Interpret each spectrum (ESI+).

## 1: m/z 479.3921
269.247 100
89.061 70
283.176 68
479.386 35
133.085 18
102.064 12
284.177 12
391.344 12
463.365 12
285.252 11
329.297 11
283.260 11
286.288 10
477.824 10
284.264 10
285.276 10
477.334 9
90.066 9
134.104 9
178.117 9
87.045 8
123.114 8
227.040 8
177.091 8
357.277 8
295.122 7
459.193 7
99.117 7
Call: Best ion formula, uncertain: C26H55O7+. Eluted at 440 s.

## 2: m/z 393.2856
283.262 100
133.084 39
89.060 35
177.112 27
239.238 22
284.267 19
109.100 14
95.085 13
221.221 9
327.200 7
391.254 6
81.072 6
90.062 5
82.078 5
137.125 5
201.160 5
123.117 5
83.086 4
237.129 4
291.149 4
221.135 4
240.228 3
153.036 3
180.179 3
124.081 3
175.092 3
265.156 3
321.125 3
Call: Low-mass fragments fit 95.085 C7H11+, 89.060 C4H9O2+. Possible markers: 89.060 (polyethylene glycol unit). No confident formula. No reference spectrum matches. Eluted at 448 s.

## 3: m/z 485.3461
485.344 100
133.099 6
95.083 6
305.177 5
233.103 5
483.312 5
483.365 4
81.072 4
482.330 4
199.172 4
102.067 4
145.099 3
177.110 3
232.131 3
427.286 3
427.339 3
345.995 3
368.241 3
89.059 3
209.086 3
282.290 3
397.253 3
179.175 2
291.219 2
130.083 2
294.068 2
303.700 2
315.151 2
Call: Best ion formula, uncertain: C27H49O7+. A better scan would help confirm this. Eluted at 439 s.

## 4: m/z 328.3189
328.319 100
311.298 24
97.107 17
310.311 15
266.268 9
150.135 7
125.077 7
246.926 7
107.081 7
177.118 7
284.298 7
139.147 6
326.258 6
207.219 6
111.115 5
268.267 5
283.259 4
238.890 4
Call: Composition C20H42NO2+; not identified further. Eluted at 448 s.

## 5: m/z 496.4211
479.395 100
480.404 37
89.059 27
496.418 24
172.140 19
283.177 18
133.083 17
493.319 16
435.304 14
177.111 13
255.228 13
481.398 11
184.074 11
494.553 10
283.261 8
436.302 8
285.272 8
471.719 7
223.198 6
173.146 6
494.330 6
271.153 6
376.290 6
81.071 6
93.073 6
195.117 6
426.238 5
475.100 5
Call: Best ion formula, uncertain: C26H58NO7+. A better scan would help confirm this. Eluted at 440 s.

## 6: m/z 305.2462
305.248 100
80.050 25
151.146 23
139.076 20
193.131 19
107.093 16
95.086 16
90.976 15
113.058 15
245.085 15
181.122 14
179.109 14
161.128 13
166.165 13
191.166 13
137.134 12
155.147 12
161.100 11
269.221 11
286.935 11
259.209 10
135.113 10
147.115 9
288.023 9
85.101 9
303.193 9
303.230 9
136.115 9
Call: Best ion formula, uncertain: C20H33O2+. Eluted at 438 s.

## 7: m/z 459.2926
459.293 100 precursor
283.261 46 C18H35O2+
89.060 13 C4H9O2+
133.083 11
284.268 9
155.097 4
307.264 3 C20H35O2+
266.162 3
139.150 3
457.294 3
397.255 3 C22H37O6+ (loss of C2H6O2)
444.182 2
87.044 2 C4H7O2+
177.112 2
183.079 2 C13H11O+
454.936 2
221.155 2 C14H21O2+
403.171 2
171.135 2
95.088 2
444.423 2
285.244 2
195.125 2
133.059 2
239.234 2
199.141 2
283.167 2
456.289 2
Call: Best ion formula, uncertain: C24H43O8+. A better scan would help confirm this. Eluted at 447 s.

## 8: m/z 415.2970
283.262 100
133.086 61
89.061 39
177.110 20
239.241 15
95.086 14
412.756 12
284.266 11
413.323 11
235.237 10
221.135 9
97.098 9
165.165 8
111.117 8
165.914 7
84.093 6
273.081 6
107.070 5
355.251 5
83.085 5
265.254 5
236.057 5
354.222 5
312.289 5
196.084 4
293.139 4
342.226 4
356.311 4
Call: Low-mass fragments fit 111.117 C8H15+, 107.070 C4H11O3+, 95.086 C7H11+, 89.061 C4H9O2+, 83.085 C6H11+. Possible markers: 89.061 (polyethylene glycol unit). No confident formula. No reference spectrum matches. Eluted at 447 s.

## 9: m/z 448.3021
283.264 100 C18H35O2+
255.242 17
284.265 13
98.984 12
85.102 11 C6H13+
239.235 9 C16H31O+
166.090 7
256.242 7
89.058 6
97.101 6 C7H13+
102.070 6
183.169 6
93.098 6
437.240 5
283.209 5
239.139 5
144.072 4
329.185 4
185.186 4
221.227 4 C16H29+
99.119 4
109.099 4
389.296 4
137.127 3
237.212 3
122.061 3
281.151 3
429.244 3
Call: Best ion formula, uncertain: C26H42NO5+. A better scan would help confirm this. Eluted at 447 s.

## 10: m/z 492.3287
283.262 100 C18H35O2+
284.265 23
89.060 9
133.085 6
188.102 6
239.234 5 C16H31O+
166.088 5
210.117 5
255.229 3
109.102 2
144.077 2
81.073 2
177.114 2
492.330 2 precursor
232.128 2
490.390 2
95.085 2
85.102 2
285.265 2
276.152 2
199.166 1
333.190 1
83.086 1
240.241 1
111.118 1
370.738 1
98.987 1
254.147 1
Call: Best ion formula, uncertain: C28H46NO6+. A better scan would help confirm this. Eluted at 443 s.

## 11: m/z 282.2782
282.279 100 precursor
265.253 12 C18H33O+ (loss of NH3)
247.241 10 C18H31+ (loss of H2O + NH3)
83.085 9 C6H11+
97.101 9 C7H13+
95.086 6 C7H11+
128.106 5 C7H14NO+
93.070 5 C7H9+
121.099 5
248.250 4
135.116 4 C10H15+
123.119 4
111.081 4 C7H11O+
111.117 4 C8H15+
114.090 4
142.120 3
107.085 3 C8H11+
100.077 3
81.070 3 C6H9+
156.137 3 C9H18NO+
97.067 3
163.146 3
198.191 3
79.056 2
240.263 2
266.262 2
125.132 2 C9H17+
86.062 2
Call: Tentatively the lipid FA 18:1 amide (C18H35NO, [M+H]+). Eluted at 436 s.

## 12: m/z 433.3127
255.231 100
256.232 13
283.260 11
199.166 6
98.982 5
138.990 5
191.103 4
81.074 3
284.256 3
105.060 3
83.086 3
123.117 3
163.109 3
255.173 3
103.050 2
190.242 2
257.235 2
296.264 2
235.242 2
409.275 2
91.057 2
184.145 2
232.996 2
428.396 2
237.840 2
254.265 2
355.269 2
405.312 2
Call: Best ion formula, uncertain: C26H42NO4+. The selected precursor is its M+1 isotope peak. Eluted at 449 s.

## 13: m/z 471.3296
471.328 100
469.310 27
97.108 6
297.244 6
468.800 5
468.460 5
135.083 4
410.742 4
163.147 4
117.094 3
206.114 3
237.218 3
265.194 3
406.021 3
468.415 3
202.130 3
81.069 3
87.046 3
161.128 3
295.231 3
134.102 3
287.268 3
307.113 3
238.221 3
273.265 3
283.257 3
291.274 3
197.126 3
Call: Best ion formula, uncertain: C26H47O7+. Eluted at 438 s.

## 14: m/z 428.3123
166.085 100 C9H12NO2+
426.355 58
120.080 43 C8H10N+
428.309 28
167.090 19
85.029 14 C4H5O2+
321.296 9
121.087 8 C5H13O3+
175.146 7
281.249 7
81.072 7
143.006 7
111.119 6
355.280 6
369.255 6
144.102 6 C7H14NO2+
289.256 6
81.032 5 C5H5O+
179.186 5
87.043 5 C4H7O2+
105.067 5
263.247 5
97.101 5 C7H13+
83.077 5
93.068 5
317.331 5
141.122 5
152.103 5
Call: C27H42NO3+; most likely C27H41NO3 as [M+H]+. No structure assigned. Eluted at 438 s.

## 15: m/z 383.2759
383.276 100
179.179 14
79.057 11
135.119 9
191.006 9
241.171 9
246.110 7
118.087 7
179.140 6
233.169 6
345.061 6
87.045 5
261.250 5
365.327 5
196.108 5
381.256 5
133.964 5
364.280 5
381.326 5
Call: Best ion formula, uncertain: C22H39O5+. A better scan would help confirm this. Eluted at 438 s.

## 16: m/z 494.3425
309.279 100 C20H37O2+
133.086 70
89.061 57
255.230 33 C16H31O2+
310.282 22
155.096 17
199.118 13
256.243 12
146.094 11
177.113 10
121.102 8
134.087 8
124.081 7
466.182 7
151.016 7
247.251 6
227.198 6
267.170 6
109.100 6 C8H13+
163.155 6
398.330 6
139.114 5
144.077 5
166.092 5
325.236 5 C19H33O4+
167.132 5
236.108 5 C16H14NO+
376.702 5
Call: Best ion formula, uncertain: C28H48NO6+. A better scan would help confirm this. Eluted at 450 s.

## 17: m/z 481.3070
481.307 100 precursor
283.263 30 C18H35O2+
89.060 10
284.264 9
133.083 7
177.112 4
239.235 2 C16H31O+
285.265 2
199.127 1
265.162 1
479.339 1
131.072 1
81.072 1
171.136 1
87.044 1
478.296 1
221.137 1
155.099 1
240.241 1
470.309 1
166.089 1
329.225 1
111.074 1
Call: Best ion formula, uncertain: C29H46KO3+. This ion alone may not settle the call. Eluted at 445 s.

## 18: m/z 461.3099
283.260 100 C18H35O2+
255.231 15 C16H31O2+
284.271 13
81.075 13
121.098 9
205.122 9 C13H17O2+
119.070 8 C5H11O3+
370.236 8
459.287 8
415.251 7
290.211 7
309.284 7
103.045 7
326.274 7
458.193 6
458.257 6
97.102 6 C7H13+
165.085 6
304.121 6
200.103 6
310.311 5
325.113 5
459.341 5
283.112 5
310.255 5
340.282 5
83.082 5
428.284 5
Call: Best ion formula, uncertain: C24H45O8+. Eluted at 452 s.

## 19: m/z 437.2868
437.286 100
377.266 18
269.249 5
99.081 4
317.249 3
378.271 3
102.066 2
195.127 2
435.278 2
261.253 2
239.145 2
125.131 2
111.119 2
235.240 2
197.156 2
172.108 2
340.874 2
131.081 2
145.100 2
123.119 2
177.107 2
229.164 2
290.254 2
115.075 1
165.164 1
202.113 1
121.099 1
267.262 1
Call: Best ion formula, uncertain: C23H42NaO6+. A better scan would help confirm this. Eluted at 436 s.

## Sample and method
Sample origin: Homo sapiens
Acquired on: maXis
Study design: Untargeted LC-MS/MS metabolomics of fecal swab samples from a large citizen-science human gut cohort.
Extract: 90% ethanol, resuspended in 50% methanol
Material: feces
Clinical group: unhealthy (not otherwise specified)
Title: AmericanGut3K dataset
